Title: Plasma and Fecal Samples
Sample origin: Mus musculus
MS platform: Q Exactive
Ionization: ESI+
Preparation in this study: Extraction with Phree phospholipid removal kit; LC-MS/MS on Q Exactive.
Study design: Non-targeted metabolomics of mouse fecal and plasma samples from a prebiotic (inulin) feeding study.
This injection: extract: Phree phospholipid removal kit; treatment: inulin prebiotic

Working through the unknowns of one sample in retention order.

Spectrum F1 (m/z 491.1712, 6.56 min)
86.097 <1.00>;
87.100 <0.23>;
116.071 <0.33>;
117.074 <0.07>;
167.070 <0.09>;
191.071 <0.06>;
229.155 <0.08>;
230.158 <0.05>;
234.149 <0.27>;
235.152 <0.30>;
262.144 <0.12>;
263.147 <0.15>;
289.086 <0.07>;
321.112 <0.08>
Small ions: 116.071 C5H10NO2+, 86.097 C5H12N+. Often a marker: 86.097 (leucine or isoleucine immonium); isomers are possible.

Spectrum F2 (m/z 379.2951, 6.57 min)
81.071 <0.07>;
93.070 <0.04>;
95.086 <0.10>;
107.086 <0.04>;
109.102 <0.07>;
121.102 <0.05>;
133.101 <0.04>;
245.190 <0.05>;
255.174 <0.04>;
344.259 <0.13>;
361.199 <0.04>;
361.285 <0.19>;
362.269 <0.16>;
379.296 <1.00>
The ion is C22H39N2O3+. This scan alone may not settle the call.
Fragment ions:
  379.296 = C22H39N2O3+ (precursor)
  362.269 = C22H36NO3+ loss of NH3
  361.285 = C22H37N2O2+ loss of H2O
  344.259 = C22H34NO2+ loss of H2O + NH3
  245.190 = C17H25O+
  133.101 = C10H13+
  121.102 = C9H13+
  109.102 = C8H13+
  107.086 = C8H11+
  95.086 = C7H11+
  93.070 = C7H9+
  81.071 = C6H9+

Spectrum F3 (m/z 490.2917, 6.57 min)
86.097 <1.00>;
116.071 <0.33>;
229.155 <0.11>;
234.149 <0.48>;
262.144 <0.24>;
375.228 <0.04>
C26H40N3O6+; most likely C26H39N3O6 as [M+H]+. No structure assigned.
Fragment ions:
  262.144 = C15H20NO3+
  234.149 = C14H20NO2+
  229.155 = C11H21N2O3+
  116.071 = C5H10NO2+
  86.097 = C5H12N+

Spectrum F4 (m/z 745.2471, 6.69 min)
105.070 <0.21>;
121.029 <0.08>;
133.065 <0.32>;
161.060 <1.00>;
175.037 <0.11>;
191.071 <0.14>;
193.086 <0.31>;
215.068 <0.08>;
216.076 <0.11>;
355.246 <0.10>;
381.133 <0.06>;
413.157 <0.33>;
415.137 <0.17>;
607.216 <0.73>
Candidate ion formulas, none certain: C38H42NaO14+ (100% of fragment height). Small ions: 105.070 C8H9+.

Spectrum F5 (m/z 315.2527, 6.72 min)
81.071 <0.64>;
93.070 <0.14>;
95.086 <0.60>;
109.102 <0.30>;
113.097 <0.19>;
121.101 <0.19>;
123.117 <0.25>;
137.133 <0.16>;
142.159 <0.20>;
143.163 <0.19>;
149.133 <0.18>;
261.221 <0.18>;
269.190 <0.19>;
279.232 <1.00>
C18H35O4+; most likely C18H34O4 as [M+H]+. No structure assigned.
Ranked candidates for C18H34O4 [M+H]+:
  10% 18-hydroxy-(9,10)-epoxy-octadecanoate, O=C(O)CCCCCCCC1OC1CCCCCCCCO
  90% not listed
Fragment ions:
  279.232 = C18H31O2+ loss of 2 H2O
  261.221 = C18H29O+ loss of 3 H2O
  149.133 = C11H17+
  137.133 = C10H17+
  123.117 = C9H15+
  121.101 = C9H13+
  113.097 = C7H13O+
  109.102 = C8H13+
  95.086 = C7H11+
  93.070 = C7H9+
  81.071 = C6H9+

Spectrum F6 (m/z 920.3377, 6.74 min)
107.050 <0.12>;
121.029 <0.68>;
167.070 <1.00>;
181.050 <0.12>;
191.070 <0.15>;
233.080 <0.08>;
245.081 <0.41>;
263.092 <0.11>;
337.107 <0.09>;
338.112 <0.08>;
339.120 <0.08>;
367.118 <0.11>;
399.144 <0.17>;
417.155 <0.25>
C47H54NO18+; most likely C47H50O18 as [M+NH4]+. No structure assigned.
Fragment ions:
  417.155 = C22H25O8+
  399.144 = C22H23O7+
  367.118 = C21H19O6+
  337.107 = C20H17O5+
  263.092 = C14H15O5+
  245.081 = C14H13O4+
  191.070 = C11H11O3+
  181.050 = C9H9O4+
  167.070 = C9H11O3+
  121.029 = C7H5O2+
  107.050 = C7H7O+

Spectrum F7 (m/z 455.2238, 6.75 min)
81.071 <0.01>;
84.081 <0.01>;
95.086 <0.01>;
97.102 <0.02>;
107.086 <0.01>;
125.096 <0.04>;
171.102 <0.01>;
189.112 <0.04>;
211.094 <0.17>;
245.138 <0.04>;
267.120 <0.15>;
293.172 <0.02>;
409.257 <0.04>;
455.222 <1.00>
Neutral losses: C6H10O5 to 293.172. Small ions: 125.096 C8H13O+, 107.086 C8H11+, 97.102 C7H13+, 95.086 C7H11+, 84.081 C5H10N+, 81.071 C6H9+.

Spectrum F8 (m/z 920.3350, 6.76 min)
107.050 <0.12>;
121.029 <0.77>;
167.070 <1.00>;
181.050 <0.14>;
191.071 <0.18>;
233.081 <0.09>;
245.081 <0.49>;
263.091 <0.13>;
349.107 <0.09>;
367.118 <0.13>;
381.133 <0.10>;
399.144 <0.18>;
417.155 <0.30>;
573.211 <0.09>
C47H54NO18+; most likely C47H50O18 as [M+NH4]+. No structure assigned.
Fragment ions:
  573.211 = C33H33O9+
  417.155 = C22H25O8+
  399.144 = C22H23O7+
  381.133 = C22H21O6+
  367.118 = C21H19O6+
  349.107 = C21H17O5+
  263.091 = C14H15O5+
  245.081 = C14H13O4+
  233.081 = C13H13O4+
  191.071 = C11H11O3+
  181.050 = C9H9O4+
  167.070 = C9H11O3+
  121.029 = C7H5O2+
  107.050 = C7H7O+

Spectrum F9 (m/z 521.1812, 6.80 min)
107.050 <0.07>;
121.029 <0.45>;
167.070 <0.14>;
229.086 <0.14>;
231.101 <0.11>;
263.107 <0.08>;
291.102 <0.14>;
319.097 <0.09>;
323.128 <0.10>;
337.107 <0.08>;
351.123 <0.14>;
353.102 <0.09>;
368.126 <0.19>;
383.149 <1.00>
C29H29O9+; most likely C29H28O9 as [M+H]+. No structure assigned.
Fragment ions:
  383.149 = C22H23O6+
  368.126 = C21H20O6+•
  353.102 = C20H17O6+
  351.123 = C21H19O5+
  337.107 = C20H17O5+
  323.128 = C20H19O4+
  319.097 = C20H15O4+
  291.102 = C19H15O3+
  263.107 = C18H15O2+
  231.101 = C14H15O3+
  229.086 = C14H13O3+
  167.070 = C9H11O3+
  121.029 = C7H5O2+
  107.050 = C7H7O+

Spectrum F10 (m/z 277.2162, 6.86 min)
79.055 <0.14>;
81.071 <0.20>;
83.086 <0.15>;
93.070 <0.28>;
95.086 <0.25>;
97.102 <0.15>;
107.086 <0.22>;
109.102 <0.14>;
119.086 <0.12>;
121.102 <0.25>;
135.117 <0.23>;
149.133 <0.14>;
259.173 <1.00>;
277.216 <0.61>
The ion is C18H29O2+.
Fragment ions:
  277.216 = C18H29O2+ (precursor)
  149.133 = C11H17+
  135.117 = C10H15+
  121.102 = C9H13+
  119.086 = C9H11+
  109.102 = C8H13+
  107.086 = C8H11+
  97.102 = C7H13+
  95.086 = C7H11+
  93.070 = C7H9+
  83.086 = C6H11+
  81.071 = C6H9+
  79.055 = C6H7+

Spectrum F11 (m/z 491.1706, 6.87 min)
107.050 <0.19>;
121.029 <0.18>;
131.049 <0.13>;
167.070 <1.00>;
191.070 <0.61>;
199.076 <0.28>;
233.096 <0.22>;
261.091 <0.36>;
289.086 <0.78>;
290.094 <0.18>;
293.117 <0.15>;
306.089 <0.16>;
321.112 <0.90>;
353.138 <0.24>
C28H27O8+; most likely C28H26O8 as [M+H]+. No structure assigned. Class: 2-arylbenzofuran flavonoids.
Fragment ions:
  353.138 = C21H21O5+
  321.112 = C20H17O4+
  306.089 = C19H14O4+•
  293.117 = C19H17O3+
  290.094 = C19H14O3+•
  289.086 = C19H13O3+
  261.091 = C18H13O2+
  233.096 = C17H13O+
  199.076 = C13H11O2+
  191.070 = C11H11O3+
  167.070 = C9H11O3+
  131.049 = C9H7O+
  121.029 = C7H5O2+
  107.050 = C7H7O+

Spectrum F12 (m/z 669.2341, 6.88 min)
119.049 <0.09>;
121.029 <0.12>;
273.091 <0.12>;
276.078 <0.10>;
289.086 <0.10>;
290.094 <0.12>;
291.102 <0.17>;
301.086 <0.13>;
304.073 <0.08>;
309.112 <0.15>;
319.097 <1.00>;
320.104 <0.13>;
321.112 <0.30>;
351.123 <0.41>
Ion formula probably C38H37O11+.
Fragment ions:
  351.123 = C21H19O5+
  321.112 = C20H17O4+
  320.104 = C20H16O4+•
  319.097 = C20H15O4+
  309.112 = C19H17O4+
  301.086 = C20H13O3+
  291.102 = C19H15O3+
  290.094 = C19H14O3+•
  289.086 = C19H13O3+
  273.091 = C19H13O2+
  121.029 = C7H5O2+
  119.049 = C8H7O+

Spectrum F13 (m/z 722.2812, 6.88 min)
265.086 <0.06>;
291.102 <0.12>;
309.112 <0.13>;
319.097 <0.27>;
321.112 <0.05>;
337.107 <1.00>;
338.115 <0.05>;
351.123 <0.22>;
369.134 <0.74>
Ion formula probably C38H44NO13+.
Fragment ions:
  369.134 = C21H21O6+
  351.123 = C21H19O5+
  337.107 = C20H17O5+
  321.112 = C20H17O4+
  319.097 = C20H15O4+
  309.112 = C19H17O4+
  291.102 = C19H15O3+
  265.086 = C17H13O3+

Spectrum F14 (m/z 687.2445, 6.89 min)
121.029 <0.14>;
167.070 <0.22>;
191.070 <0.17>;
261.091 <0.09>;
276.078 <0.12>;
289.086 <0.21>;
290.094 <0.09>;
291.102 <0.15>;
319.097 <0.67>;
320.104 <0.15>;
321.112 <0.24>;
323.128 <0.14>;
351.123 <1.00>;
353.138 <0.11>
Candidate ion formulas, none certain: C38H39O12+ (100% of fragment height); C26H43N2O19+ (100% of fragment height). Top candidate: [M+H]+ of C38H38O12. If C38H39O12+: fragments: 353.138 C21H21O5+, 351.123 C21H19O5+, 323.128 C20H19O4+, 321.112 C20H17O4+, 319.097 C20H15O4+, 291.102 C19H15O3+, 289.086 C19H13O3+, 261.091 C18H13O2+, 191.070 C11H11O3+, 167.070 C9H11O3+, 121.029 C7H5O2+.

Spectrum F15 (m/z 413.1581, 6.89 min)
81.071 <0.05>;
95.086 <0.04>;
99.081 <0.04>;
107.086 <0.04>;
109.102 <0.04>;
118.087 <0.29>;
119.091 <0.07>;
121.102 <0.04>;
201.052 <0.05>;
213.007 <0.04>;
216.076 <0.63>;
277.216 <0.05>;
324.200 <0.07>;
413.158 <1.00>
C21H26NaO7+; most likely C21H26O7 as [M+Na]+. No structure assigned.
Ranked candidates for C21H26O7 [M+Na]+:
  5% C=CCc1cc(OC)c(OC(C)C(O)c2cc(O)c(O)c(OC)c2)c(OC)c1 (in silico)
  4% C=CCc1cc(OC)c(OC(C)C(O)c2cc(OC)c(O)cc2O)c(OC)c1 (in silico)
  3% C=CCc1cc(OC)c(OC(CO)C(O)c2ccc(O)c(OC)c2)c(OC)c1 (in silico)
  88% not listed
Fragment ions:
  413.158 = C21H26NaO7+ (precursor)
  216.076 = C11H13NaO3+•
  201.052 = C10H10NaO3+
  121.102 = C9H13+
  109.102 = C8H13+
  107.086 = C8H11+
  99.081 = C6H11O+
  95.086 = C7H11+
  81.071 = C6H9+
